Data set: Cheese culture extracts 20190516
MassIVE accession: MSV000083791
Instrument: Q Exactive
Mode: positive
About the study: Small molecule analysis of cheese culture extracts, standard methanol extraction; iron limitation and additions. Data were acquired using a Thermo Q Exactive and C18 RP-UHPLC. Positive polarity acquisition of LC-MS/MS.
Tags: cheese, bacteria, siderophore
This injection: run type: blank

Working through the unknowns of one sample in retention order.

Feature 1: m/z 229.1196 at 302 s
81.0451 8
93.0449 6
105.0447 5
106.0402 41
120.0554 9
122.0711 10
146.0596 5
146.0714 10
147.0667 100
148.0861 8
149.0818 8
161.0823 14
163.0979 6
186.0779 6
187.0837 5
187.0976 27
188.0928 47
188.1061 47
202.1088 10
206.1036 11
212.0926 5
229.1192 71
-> Ion formula probably C11H13N6+. (p = 0.57).
Peak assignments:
81.0451 C4H5N2+ loss of C7H8N4
93.0449 C5H5N2+ loss of C6H8N4
105.0447 C6H5N2+ loss of C5H8N4
106.0402 C5H4N3+ loss of C6H9N3
120.0554 C6H6N3+ loss of C5H7N3
122.0711 C6H8N3+ loss of C5H5N3
146.0714 C8H8N3+ loss of C3H5N3
147.0667 C7H7N4+ loss of C4H6N2
148.0861 C8H10N3+ loss of C3H3N3
149.0818 C7H9N4+ loss of C4H4N2
161.0823 C8H9N4+ loss of C3H4N2
163.0979 C8H11N4+ loss of C3H2N2
186.0779 C9H8N5+ loss of C2H5N
187.0976 C10H11N4+ loss of CH2N2
188.0928 C9H10N5+ loss of C2H3N
188.1061 C10H12N4+•
202.1088 C10H12N5+ loss of HCN
212.0926 C11H10N5+ loss of NH3
229.1192 C11H13N6+ (precursor)

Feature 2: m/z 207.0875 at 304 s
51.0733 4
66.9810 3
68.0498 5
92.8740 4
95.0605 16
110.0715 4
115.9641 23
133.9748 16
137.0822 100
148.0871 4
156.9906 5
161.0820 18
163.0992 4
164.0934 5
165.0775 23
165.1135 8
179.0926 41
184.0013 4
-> Composition C9H11N4O2+; not identified further. This scan alone may not settle the call. (p = 0.94).
Peak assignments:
68.0498 C4H6N+ loss of C5H5N3O2
95.0605 C5H7N2+ loss of C4H4N2O2
110.0715 C5H8N3+ loss of C4H3NO2
137.0822 C6H9N4+ loss of C3H2O2
148.0871 C8H10N3+ loss of CHNO2
161.0820 C8H9N4+ loss of CH2O2
165.0775 C7H9N4O+ loss of C2H2O
179.0926 C8H11N4O+ loss of CO

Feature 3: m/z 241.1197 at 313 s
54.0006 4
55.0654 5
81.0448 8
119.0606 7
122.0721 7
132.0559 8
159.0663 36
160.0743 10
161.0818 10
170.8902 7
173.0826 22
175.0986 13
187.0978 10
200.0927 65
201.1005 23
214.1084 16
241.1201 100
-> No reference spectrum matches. Tentative formulas, best first: C12H13N6+ (score 0.77, explains 84%). Under C12H13N6+: assigned ions: 214.1084 C11H12N5+, 200.0927 C10H10N5+, 187.0978 C10H11N4+, 175.0986 C9H11N4+, 173.0826 C9H9N4+, 161.0818 C8H9N4+, 159.0663 C8H7N4+, 132.0559 C7H6N3+, 122.0721 C6H8N3+, 119.0606 C7H7N2+, 81.0448 C4H5N2+. Mass differences fit HCN to 214.1084.

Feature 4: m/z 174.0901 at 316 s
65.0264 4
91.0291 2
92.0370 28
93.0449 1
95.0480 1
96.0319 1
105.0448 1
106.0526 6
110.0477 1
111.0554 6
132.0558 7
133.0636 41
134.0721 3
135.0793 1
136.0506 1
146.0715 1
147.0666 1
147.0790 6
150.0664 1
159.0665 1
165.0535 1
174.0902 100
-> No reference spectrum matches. No formula scored well. Mass differences fit HCN to 147.0790. By mass alone: 132.0558 C7H6N3+.

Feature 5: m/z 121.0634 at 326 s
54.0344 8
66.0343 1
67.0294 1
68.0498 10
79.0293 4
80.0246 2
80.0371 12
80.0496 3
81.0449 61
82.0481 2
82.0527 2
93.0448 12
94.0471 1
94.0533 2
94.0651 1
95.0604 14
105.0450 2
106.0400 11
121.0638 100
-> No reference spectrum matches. No formula scored well. By mass alone: 106.0400 C5H4N3+, 93.0448 C5H5N2+, 81.0449 C4H5N2+, 79.0293 C4H3N2+, 54.0344 C3H4N+.

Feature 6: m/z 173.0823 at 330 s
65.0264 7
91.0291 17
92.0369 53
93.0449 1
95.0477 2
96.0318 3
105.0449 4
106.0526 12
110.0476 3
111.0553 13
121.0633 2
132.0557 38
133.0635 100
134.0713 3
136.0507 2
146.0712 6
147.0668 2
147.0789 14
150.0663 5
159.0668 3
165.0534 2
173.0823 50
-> Ion formula probably C9H9N4+. The call may need more than this one scan. (p = 0.84).
Peak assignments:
91.0291 C5H3N2+ loss of C4H6N2
92.0369 C5H4N2+•
105.0449 C6H5N2+ loss of C3H4N2
106.0526 C6H6N2+•
132.0557 C7H6N3+ loss of C2H3N
133.0635 C7H7N3+•
146.0712 C8H8N3+ loss of HCN
147.0789 C8H9N3+•
173.0823 C9H9N4+ (precursor)

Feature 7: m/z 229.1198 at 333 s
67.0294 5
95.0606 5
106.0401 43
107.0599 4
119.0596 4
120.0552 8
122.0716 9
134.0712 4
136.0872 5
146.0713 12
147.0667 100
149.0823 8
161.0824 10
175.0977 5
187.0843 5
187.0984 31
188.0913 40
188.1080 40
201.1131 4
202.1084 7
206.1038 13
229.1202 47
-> Ion formula probably C11H13N6+. (p = 0.57).
Peak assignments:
67.0294 C3H3N2+ loss of C8H10N4
95.0606 C5H7N2+ loss of C6H6N4
106.0401 C5H4N3+ loss of C6H9N3
120.0552 C6H6N3+ loss of C5H7N3
122.0716 C6H8N3+ loss of C5H5N3
136.0872 C7H10N3+ loss of C4H3N3
146.0713 C8H8N3+ loss of C3H5N3
147.0667 C7H7N4+ loss of C4H6N2
149.0823 C7H9N4+ loss of C4H4N2
161.0824 C8H9N4+ loss of C3H4N2
175.0977 C9H11N4+ loss of C2H2N2
187.0984 C10H11N4+ loss of CH2N2
202.1084 C10H12N5+ loss of HCN
229.1202 C11H13N6+ (precursor)

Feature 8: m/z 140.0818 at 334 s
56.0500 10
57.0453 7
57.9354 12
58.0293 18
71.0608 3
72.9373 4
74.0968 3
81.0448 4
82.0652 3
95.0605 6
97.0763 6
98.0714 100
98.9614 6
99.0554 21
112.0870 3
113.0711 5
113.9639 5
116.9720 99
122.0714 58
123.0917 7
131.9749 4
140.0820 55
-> Likely formula C6H9N3O ([M+H]+, ion C6H10N3O+). (p = 0.84).
Peak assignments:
56.0500 C3H6N+ loss of C3H4N2O
57.0453 C2H5N2+ loss of C4H5NO
58.0293 C2H4NO+ loss of C4H6N2
95.0605 C5H7N2+ loss of CH3NO
97.0763 C5H9N2+ loss of HNCO
98.0714 C4H8N3+ loss of C2H2O
99.0554 C4H7N2O+ loss of C2H3N
113.0711 C5H9N2O+ loss of HCN
122.0714 C6H8N3+ loss of H2O
140.0820 C6H10N3O+ (precursor)

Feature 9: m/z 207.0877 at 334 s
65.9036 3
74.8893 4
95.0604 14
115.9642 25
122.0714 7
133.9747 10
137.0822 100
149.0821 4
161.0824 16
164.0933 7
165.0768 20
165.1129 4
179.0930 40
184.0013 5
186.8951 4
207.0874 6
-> Composition C9H11N4O2+; not identified further. This scan alone may not settle the call. (p = 0.97).
Peak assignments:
95.0604 C5H7N2+ loss of C4H4N2O2
122.0714 C6H8N3+ loss of C3H3NO2
137.0822 C6H9N4+ loss of C3H2O2
161.0824 C8H9N4+ loss of CH2O2
165.0768 C7H9N4O+ loss of C2H2O
179.0930 C8H11N4O+ loss of CO
207.0874 C9H11N4O2+ (precursor)

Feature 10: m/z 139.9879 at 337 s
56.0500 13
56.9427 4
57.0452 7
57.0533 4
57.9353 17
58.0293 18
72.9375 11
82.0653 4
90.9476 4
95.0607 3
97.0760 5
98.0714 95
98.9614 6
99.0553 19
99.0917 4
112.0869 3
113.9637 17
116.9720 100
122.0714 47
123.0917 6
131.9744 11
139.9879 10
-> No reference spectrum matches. No formula scored well.

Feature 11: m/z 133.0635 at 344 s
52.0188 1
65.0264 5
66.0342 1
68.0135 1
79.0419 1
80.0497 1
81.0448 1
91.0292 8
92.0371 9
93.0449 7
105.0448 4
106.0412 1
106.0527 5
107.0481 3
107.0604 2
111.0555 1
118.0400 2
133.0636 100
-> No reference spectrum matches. No formula scored well. Mass differences fit HCN to 106.0527. By mass alone: 118.0400 C6H4N3+, 105.0448 C6H5N2+, 93.0449 C5H5N2+, 91.0292 C5H3N2+, 66.0342 C4H4N+.

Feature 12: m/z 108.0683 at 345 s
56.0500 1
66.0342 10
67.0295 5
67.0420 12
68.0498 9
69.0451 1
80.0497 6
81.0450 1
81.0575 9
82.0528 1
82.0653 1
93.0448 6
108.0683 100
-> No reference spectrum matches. No formula scored well. Mass differences fit HCN to 81.0575. By mass alone: 93.0448 C5H5N2+, 81.0450 C4H5N2+, 80.0497 C5H6N+, 68.0498 C4H6N+, 67.0295 C3H3N2+, 66.0342 C4H4N+.

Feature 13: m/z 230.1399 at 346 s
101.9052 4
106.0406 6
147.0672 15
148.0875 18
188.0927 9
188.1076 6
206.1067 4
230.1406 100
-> Ion formula probably C12H16N5+. (p = 0.68).
Peak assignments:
106.0406 C5H4N3+ loss of C7H12N2
147.0672 C7H7N4+ loss of C5H9N
148.0875 C8H10N3+ loss of C4H6N2
188.0927 C9H10N5+ loss of C3H6
230.1406 C12H16N5+ (precursor)

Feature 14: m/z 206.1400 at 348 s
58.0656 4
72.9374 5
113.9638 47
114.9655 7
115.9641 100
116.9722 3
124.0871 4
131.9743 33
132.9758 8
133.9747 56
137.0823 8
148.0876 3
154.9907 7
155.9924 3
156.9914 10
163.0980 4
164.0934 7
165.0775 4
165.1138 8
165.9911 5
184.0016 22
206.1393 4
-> Ion formula probably C10H16N5+. Another ion of the same compound would help confirm this. Some main peaks are unassigned, so the spectrum may be mixed.

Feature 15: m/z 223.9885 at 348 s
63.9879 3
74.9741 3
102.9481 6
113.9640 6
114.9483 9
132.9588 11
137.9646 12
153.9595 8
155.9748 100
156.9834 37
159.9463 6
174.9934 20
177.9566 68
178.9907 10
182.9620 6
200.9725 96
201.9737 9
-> Likely inorganic or metal-containing ion. (p = 0.80)
